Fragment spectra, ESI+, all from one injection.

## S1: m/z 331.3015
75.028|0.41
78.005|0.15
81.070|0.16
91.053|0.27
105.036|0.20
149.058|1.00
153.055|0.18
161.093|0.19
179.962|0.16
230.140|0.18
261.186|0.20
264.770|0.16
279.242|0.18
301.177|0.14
By mass alone: 91.053 C7H7+. No formula scored well. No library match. RT 7.1 min.

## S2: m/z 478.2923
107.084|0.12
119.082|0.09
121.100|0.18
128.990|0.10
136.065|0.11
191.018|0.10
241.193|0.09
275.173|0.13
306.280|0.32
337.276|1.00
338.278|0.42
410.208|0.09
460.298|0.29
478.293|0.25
Ion formula probably C23H45NO7P+. RT 4.9 min.

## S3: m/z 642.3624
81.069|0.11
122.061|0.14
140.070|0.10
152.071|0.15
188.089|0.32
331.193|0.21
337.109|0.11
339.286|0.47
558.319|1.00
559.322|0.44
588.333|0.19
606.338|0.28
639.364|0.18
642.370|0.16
Precursor loses 2 H2O to 606.338. By mass alone: 140.070 C7H10NO2+. No formula scored well. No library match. RT 5.1 min.

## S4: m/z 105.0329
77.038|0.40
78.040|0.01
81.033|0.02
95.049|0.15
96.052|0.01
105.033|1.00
Precursor loses CO to 77.038. By mass alone: 77.038 C6H5+. No formula scored well. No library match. RT 4.8 min.

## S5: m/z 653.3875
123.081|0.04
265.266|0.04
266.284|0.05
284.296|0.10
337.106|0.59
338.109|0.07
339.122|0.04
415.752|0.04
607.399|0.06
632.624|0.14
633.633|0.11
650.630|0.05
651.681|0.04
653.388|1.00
Ion formula probably C35H57O11+. A better scan would help confirm this. RT 9.5 min.
Annotated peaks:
337.106: C20H17O5+
339.122: C20H19O5+
653.388: C35H57O11+ (precursor)

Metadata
Source: Homo sapiens
Mass spectrometer: maXis
This injection: extract: ethanol extraction; material: stool; recent antibiotic use: <1 month
Dataset: CMI - UVA Fecal Metabolomics 10.11.2018
Keywords: CMI, GNPS, Fecal, Metabolomics
Repository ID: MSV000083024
